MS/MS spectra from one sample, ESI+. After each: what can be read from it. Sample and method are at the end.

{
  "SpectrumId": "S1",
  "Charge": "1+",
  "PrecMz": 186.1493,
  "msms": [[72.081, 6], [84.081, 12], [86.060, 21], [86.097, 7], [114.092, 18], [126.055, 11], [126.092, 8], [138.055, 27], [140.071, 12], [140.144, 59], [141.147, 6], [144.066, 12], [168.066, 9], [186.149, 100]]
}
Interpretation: Ion C10H20NO2+, likely [M+H]+ of C10H19NO2; structure open. Likely class: Carboxylic acids and derivatives. (p = 0.72). Elutes at 51 s.
Annotated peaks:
- 72.081 C4H10N+
- 84.081 C5H10N+
- 86.060 C4H8NO+
- 86.097 C5H12N+
- 114.092 C6H12NO+ loss of C4H8O
- 126.092 C7H12NO+ loss of C3H8O
- 140.144 C9H18N+ loss of CH2O2
- 186.149 precursor

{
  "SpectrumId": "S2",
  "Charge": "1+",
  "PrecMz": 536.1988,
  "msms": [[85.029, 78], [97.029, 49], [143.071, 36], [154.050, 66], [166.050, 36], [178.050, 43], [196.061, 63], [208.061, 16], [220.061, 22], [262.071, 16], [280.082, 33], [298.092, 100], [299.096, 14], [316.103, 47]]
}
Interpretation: Low-mass fragments fit 154.050 C7H8NO3+, 143.071 C7H11O3+, 97.029 C5H5O2+, 85.029 C4H5O2+. Ranked ion formulas (unconfirmed): C22H34NO14+, score 0.49; C23H38NO9S2+, score 0.13. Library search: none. Elutes at 52 s.

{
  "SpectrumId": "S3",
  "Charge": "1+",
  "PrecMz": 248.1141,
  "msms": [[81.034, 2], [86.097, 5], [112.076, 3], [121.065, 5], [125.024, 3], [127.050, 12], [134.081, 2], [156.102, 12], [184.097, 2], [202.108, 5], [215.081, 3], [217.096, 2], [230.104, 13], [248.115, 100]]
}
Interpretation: The ion is C10H18NO6+. Another ion of the same compound would help confirm this. (p = 0.93). Elutes at 52 s.
Annotated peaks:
- 81.034 C5H5O+
- 86.097 C5H12N+
- 112.076 C6H10NO+
- 121.065 C8H9O+
- 125.024 C6H5O3+
- 134.081 C5H12NO3+
- 156.102 C8H14NO2+ loss of C2H4O4
- 184.097 C9H14NO3+ loss of CH2O2 + H2O
- 202.108 C9H16NO4+ loss of CH2O2
- 248.115 precursor

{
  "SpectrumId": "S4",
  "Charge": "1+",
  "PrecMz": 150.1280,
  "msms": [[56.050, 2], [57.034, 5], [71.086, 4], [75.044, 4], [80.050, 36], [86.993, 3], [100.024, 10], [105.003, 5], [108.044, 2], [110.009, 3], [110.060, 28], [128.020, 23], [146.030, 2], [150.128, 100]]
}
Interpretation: Best ion formula, uncertain: C10H16N+. This spectrum alone may not be enough to confirm it. Elutes at 53 s.

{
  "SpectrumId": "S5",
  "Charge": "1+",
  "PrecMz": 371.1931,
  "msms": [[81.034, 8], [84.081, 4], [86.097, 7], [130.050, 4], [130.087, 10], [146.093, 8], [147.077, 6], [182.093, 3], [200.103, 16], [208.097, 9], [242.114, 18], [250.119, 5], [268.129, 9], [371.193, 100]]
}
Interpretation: Best ion formula, uncertain: C16H27N4O6+. Another ion of the same compound would help confirm this. (p = 0.68). Elutes at 53 s.
Annotated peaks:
- 81.034 C5H5O+
- 84.081 C5H10N+
- 86.097 C5H12N+
- 130.050 C5H8NO3+
- 130.087 C6H12NO2+
- 146.093 C5H12N3O2+
- 147.077 C5H11N2O3+
- 182.093 C8H12N3O2+
- 200.103 C8H14N3O3+
- 208.097 C11H14NO3+
- 242.114 C10H16N3O4+
- 250.119 C12H16N3O3+
- 268.129 C12H18N3O4+
- 371.193 precursor

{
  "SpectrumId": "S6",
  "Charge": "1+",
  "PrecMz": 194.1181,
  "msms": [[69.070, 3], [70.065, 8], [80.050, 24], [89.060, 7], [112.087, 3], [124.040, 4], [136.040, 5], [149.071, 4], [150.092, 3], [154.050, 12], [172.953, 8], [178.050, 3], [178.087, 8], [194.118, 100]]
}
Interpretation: Tentatively 6-pyridin-1-ium-1-ylhexanoic acid, O=C(O)CCCCC[n+]1ccccc1 (C11H16NO2, [M]+). (p = 0.57). Elutes at 55 s.
Candidates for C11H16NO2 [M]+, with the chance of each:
- 6-pyridin-1-ium-1-ylhexanoic acid, O=C(O)CCCCC[n+]1ccccc1, p=0.57
- other, p=0.43
Annotated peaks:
- 69.070 C5H9+
- 70.065 C4H8N+
- 80.050 C5H6N+
- 124.040 C6H6NO2+ loss of C5H10
- 136.040 C7H6NO2+ loss of C4H10
- 150.092 C9H12NO+ loss of C2H4O
- 178.087 C10H12NO2+ loss of CH4
- 194.118 precursor

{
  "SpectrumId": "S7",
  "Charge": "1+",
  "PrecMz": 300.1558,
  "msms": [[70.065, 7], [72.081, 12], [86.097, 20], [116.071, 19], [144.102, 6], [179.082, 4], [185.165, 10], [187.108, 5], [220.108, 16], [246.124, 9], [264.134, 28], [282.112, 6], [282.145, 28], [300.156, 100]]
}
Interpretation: Best ion formula, uncertain: C13H22N3O5+. This spectrum alone may not be enough to confirm it. (p = 0.53). Elutes at 55 s.
Annotated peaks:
- 70.065 C4H8N+
- 72.081 C4H10N+
- 86.097 C5H12N+
- 116.071 C5H10NO2+
- 144.102 C7H14NO2+
- 179.082 C9H11N2O2+
- 185.165 C10H21N2O+
- 187.108 C8H15N2O3+
- 220.108 C11H14N3O2+ loss of C2H8O3
- 246.124 C13H16N3O2+ loss of 3 H2O
- 264.134 C13H18N3O3+ loss of 2 H2O
- 282.145 C13H20N3O4+ loss of H2O
- 300.156 precursor

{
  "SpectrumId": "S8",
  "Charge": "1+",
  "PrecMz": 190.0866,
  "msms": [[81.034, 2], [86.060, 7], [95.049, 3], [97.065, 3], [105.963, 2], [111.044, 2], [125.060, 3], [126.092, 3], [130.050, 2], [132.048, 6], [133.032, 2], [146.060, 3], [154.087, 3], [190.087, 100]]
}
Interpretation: Best ion formula, uncertain: C11H12NO2+. Elutes at 55 s.

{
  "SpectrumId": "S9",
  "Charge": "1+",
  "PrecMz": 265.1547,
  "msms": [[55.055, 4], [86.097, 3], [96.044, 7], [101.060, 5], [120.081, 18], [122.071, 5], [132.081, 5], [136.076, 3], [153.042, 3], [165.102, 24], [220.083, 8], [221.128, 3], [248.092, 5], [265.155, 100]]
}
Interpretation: Best ion formula, uncertain: C14H21N2O3+. (p = 0.86). Elutes at 55 s.
Annotated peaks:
- 55.055 C4H7+
- 86.097 C5H12N+
- 96.044 C5H6NO+
- 101.060 C5H9O2+
- 120.081 C8H10N+
- 132.081 C9H10N+
- 136.076 C8H10NO+
- 153.042 C7H7NO3+•
- 165.102 C9H13N2O+
- 221.128 C12H17N2O2+ loss of C2H4O
- 265.155 precursor

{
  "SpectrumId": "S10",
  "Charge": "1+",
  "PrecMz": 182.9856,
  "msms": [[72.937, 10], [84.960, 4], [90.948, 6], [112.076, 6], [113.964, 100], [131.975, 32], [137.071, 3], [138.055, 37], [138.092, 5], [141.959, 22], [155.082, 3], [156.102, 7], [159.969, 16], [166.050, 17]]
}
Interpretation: Reads as iron adduct ion (FeC5H7N2O2+). (p = 0.95). Elutes at 56 s.

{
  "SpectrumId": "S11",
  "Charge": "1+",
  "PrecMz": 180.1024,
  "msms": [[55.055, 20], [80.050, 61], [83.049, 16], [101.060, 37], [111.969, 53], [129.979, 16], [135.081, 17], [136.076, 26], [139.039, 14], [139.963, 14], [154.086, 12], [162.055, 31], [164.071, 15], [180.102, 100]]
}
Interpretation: Best ion formula, uncertain: C10H14NO2+. (p = 0.64). Elutes at 57 s.
Annotated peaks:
- 55.055 C4H7+
- 80.050 C5H6N+
- 83.049 C5H7O+ loss of C5H7NO
- 101.060 C5H9O2+ loss of C5H5N
- 135.081 C9H11O+ loss of CH3NO
- 136.076 C8H10NO+ loss of C2H4O
- 154.086 C8H12NO2+ loss of C2H2
- 164.071 C9H10NO2+ loss of CH4
- 180.102 precursor

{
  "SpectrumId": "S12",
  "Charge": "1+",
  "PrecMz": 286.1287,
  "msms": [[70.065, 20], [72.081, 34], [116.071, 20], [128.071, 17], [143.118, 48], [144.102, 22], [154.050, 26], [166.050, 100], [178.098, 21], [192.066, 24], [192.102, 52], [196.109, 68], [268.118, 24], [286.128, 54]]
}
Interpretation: Best ion formula, uncertain: C13H20NO6+. (p = 0.64). Elutes at 57 s.
Annotated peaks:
- 70.065 C4H8N+
- 72.081 C4H10N+
- 116.071 C5H10NO2+
- 128.071 C6H10NO2+
- 144.102 C7H14NO2+
- 154.050 C7H8NO3+
- 166.050 C8H8NO3+
- 192.066 C10H10NO3+ loss of C3H10O3
- 192.102 C11H14NO2+ loss of C2H6O4
- 268.118 C13H18NO5+ loss of H2O
- 286.128 precursor

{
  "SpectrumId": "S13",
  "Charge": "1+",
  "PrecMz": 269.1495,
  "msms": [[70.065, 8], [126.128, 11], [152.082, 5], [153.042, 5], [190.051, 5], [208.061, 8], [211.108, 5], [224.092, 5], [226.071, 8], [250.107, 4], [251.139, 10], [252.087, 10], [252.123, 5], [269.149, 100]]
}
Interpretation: Best ion formula, uncertain: C13H21N2O4+. (p = 0.60). Elutes at 57 s.
Annotated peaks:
- 70.065 C4H8N+
- 126.128 C8H16N+
- 153.042 C7H7NO3+•
- 211.108 C10H15N2O3+ loss of C3H6O
- 224.092 C11H14NO4+ loss of C2H7N
- 251.139 C13H19N2O3+ loss of H2O
- 252.123 C13H18NO4+ loss of NH3
- 269.149 precursor

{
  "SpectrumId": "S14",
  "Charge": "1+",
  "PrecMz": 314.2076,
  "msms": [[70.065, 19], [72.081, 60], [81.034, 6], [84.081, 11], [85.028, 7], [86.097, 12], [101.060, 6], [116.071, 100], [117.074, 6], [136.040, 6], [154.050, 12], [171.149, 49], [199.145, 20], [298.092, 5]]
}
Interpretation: [M+H]+ of C15H27N3O4; a weak lead is Val-Val-Pro, CC(C)C(N)C(=O)NC(C(=O)N1CCCC1C(=O)O)C(C)C or something close to it. (p = 0.58). Elutes at 58 s.
Candidates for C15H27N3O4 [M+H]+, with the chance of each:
- Val-Val-Pro, CC(C)C(N)C(=O)NC(C(=O)N1CCCC1C(=O)O)C(C)C, p=0.58
- other, p=0.42
Annotated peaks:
- 70.065 C4H8N+
- 72.081 C4H10N+
- 81.034 C5H5O+
- 84.081 C5H10N+
- 85.028 C4H5O2+
- 86.097 C5H12N+
- 101.060 C5H9O2+
- 116.071 C5H10NO2+
- 136.040 C7H6NO2+
- 154.050 C7H8NO3+
- 171.149 C9H19N2O+
- 199.145 C10H19N2O2+

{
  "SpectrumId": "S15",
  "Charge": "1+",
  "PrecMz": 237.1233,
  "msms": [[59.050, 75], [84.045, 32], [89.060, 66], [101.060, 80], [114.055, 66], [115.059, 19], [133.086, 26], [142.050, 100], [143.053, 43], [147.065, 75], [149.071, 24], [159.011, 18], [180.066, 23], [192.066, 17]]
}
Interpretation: Best ion formula, uncertain: C12H17N2O3+. (p = 0.59). Elutes at 60 s.
Annotated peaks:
- 59.050 C3H7O+
- 84.045 C4H6NO+
- 101.060 C5H9O2+
- 114.055 C5H8NO2+
- 142.050 C6H8NO3+ loss of C6H9N
- 180.066 C9H10NO3+ loss of C3H7N
- 192.066 C10H10NO3+ loss of C2H7N

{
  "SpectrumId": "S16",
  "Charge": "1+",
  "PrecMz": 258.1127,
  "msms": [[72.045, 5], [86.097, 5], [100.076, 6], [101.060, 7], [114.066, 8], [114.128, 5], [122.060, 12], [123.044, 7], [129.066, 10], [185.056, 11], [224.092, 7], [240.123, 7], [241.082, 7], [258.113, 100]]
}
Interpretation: Best ion formula, uncertain: C15H16NO3+. Elutes at 60 s.

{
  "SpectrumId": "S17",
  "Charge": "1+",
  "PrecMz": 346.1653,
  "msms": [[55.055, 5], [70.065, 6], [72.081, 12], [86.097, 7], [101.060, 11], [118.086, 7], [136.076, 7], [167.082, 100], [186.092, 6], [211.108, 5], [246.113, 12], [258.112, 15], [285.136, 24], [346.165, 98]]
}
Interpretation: Low-mass fragments fit 167.082 C8H11N2O2+, 136.076 C8H10NO+, 118.086 C5H12NO2+, 101.060 C5H9O2+, 86.097 C5H12N+, 72.081 C4H10N+, 70.065 C4H8N+, 55.055 C4H7+. Formula: undetermined. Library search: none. Elutes at 62 s.

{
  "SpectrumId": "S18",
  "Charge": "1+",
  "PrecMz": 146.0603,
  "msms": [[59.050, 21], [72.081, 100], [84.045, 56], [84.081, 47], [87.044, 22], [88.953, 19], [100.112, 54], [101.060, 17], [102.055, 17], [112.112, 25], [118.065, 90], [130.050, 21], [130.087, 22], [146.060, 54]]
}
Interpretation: The ion is C9H8NO+. This scan alone may not settle the call. Much of the strong signal is not assigned to this ion. Elutes at 62 s.

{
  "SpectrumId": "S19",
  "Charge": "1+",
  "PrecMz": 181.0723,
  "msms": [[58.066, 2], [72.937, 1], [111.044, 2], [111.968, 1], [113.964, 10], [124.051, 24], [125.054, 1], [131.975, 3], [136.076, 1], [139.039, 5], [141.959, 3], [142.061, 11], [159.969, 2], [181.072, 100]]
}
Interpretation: [M+H]+ of C7H8N4O2, probably Theophylline, Cn1c(=O)c2[nH]cnc2n(C)c1=O. (p = 0.83). Elutes at 63 s.
Candidates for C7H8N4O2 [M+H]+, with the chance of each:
- Theophylline, Cn1c(=O)c2[nH]cnc2n(C)c1=O, p=0.83
- Paraxanthine, Cn1c(O)nc2ncn(C)c2c1=O, p=0.07
- other, p=0.10
Annotated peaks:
- 124.051 C5H6N3O+ loss of C2H3NO
- 142.061 C5H8N3O2+ loss of C2HN
- 181.072 precursor

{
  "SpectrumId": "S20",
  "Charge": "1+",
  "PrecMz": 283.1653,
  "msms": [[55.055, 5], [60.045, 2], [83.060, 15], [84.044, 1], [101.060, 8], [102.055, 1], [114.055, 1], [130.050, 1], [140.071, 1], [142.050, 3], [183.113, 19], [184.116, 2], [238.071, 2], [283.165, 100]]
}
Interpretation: Best ion formula, uncertain: C14H23N2O4+. (p = 0.62). Elutes at 63 s.
Candidates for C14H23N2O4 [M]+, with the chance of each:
- Cc1n(CCCCC(=O)O)cc[n+]1CCCCC(=O)O (in silico), p=0.16
- other, p=0.84
Annotated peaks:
- 55.055 C4H7+
- 60.045 C2H6NO+
- 83.060 C4H7N2+
- 84.044 C4H6NO+
- 101.060 C5H9O2+
- 102.055 C4H8NO2+
- 114.055 C5H8NO2+
- 130.050 C5H8NO3+
- 140.071 C7H10NO2+
- 142.050 C6H8NO3+
- 183.113 C9H15N2O2+
- 283.165 precursor

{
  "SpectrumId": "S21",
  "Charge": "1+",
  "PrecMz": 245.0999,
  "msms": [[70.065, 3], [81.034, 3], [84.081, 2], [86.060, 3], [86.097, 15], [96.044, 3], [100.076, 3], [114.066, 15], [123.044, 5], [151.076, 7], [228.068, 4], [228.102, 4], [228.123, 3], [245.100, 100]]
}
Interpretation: Low-mass fragments fit 114.066 C4H8N3O+, 100.076 C5H10NO+, 96.044 C5H6NO+, 86.097 C5H12N+, 86.060 C4H8NO+, 84.081 C5H10N+, 81.034 C5H5O+, 70.065 C4H8N+. Often a marker: 86.097 (leucine or isoleucine immonium), 84.081 (lysine or pipecolate immonium), 70.065 (proline immonium); isomers are possible. Formula: undetermined. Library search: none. Elutes at 63 s.

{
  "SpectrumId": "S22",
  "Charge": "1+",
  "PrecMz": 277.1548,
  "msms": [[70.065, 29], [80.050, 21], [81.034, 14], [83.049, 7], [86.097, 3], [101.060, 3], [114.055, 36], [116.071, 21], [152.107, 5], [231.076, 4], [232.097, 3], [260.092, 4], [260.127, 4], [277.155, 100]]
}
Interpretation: Tentatively O=C(O)C1CCCN1C(=O)CCCC[n+]1ccccc1 (C15H21N2O3, [M]+). (p = 0.67). Elutes at 64 s.
Candidates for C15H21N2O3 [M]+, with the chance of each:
- O=C(O)C1CCCN1C(=O)CCCC[n+]1ccccc1, p=0.67
- other, p=0.33
Annotated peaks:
- 70.065 C4H8N+
- 80.050 C5H6N+
- 81.034 C5H5O+
- 83.049 C5H7O+
- 86.097 C5H12N+
- 101.060 C5H9O2+
- 114.055 C5H8NO2+
- 116.071 C5H10NO2+
- 152.107 C9H14NO+
- 232.097 C13H14NO3+ loss of C2H7N
- 277.155 precursor

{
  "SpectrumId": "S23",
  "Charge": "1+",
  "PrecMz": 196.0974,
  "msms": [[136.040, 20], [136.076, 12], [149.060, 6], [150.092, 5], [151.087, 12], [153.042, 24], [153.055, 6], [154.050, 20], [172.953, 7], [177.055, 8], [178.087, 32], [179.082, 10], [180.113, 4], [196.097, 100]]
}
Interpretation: Ion C10H14NO3+, likely [M+H]+ of C10H13NO3; structure open. (p = 0.83). Elutes at 67 s.
Candidates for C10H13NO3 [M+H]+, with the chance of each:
- 4-hydroxy-3-(propylamino)benzoic acid, CCCNc1cc(C(=O)O)ccc1O, p=0.14
- CCCNc1ccc(C(=O)O)cc1O (in silico), p=0.05
- other, p=0.81
Annotated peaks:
- 136.040 C7H6NO2+ loss of C3H8O
- 136.076 C8H10NO+ loss of C2H4O2
- 149.060 C9H9O2+ loss of CH5NO
- 150.092 C9H12NO+ loss of CH2O2
- 153.042 C7H7NO3+•
- 153.055 C8H9O3+ loss of C2H5N
- 154.050 C7H8NO3+ loss of C3H6
- 178.087 C10H12NO2+ loss of H2O
- 196.097 precursor

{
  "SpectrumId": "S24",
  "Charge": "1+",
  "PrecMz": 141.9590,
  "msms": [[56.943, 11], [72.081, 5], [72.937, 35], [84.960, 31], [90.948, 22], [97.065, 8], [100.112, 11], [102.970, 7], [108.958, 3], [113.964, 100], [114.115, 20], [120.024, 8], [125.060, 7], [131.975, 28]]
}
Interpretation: Reads as inorganic or metal-containing ion. (p = 0.80). Elutes at 68 s.

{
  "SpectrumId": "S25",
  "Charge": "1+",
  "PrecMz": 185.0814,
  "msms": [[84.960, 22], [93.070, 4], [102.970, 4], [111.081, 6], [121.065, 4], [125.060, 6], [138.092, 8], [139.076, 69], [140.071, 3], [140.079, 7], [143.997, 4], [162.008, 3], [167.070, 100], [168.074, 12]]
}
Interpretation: Ion C9H13O4+, likely [M+H]+ of C9H12O4; structure open. (p = 0.84). Elutes at 68 s.
Annotated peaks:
- 111.081 C7H11O+ loss of C2H2O3
- 121.065 C8H9O+ loss of CH2O2 + H2O
- 125.060 C7H9O2+ loss of C2H4O2
- 139.076 C8H11O2+ loss of CH2O2
- 167.070 C9H11O3+ loss of H2O

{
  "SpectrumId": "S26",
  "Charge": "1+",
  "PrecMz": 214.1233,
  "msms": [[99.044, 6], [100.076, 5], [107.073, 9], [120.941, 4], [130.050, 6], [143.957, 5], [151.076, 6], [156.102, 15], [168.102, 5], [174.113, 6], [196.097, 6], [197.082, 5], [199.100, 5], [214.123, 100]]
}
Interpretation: Formula: undetermined. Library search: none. Elutes at 68 s.

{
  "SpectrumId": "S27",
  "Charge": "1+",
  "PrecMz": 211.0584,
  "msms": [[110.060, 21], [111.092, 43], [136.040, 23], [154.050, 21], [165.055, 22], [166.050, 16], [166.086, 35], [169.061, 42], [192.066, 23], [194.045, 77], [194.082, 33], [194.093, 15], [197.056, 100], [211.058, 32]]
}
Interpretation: Low-mass fragments fit 169.061 C7H9N2O3+, 154.050 C7H8NO3+. Formula: undetermined. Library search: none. Elutes at 69 s.

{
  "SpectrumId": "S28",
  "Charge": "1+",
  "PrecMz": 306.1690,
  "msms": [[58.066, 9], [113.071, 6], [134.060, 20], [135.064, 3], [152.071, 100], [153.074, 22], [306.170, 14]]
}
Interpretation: Low-mass fragments fit 152.071 C8H10NO2+, 113.071 C5H9N2O+, 58.066 C3H8N+. Formula: undetermined. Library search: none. Elutes at 69 s.

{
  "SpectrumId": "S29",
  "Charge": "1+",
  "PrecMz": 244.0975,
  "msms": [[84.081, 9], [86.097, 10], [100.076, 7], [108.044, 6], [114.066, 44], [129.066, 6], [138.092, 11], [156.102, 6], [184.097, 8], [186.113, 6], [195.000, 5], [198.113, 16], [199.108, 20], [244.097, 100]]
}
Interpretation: Low-mass fragments fit 138.092 C8H12NO+, 114.066 C4H8N3O+, 108.044 C6H6NO+, 86.097 C5H12N+. Often a marker: 86.097 (leucine or isoleucine immonium); isomers are possible. Formula: undetermined. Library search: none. Elutes at 70 s.

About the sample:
Organism: Homo sapiens
Mass spectrometer: Q Exactive
Preparation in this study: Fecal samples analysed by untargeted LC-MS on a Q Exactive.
Material: feces
Clinical group: inflammatory bowel disease
Title: IBD Stool Samples Metabolomics
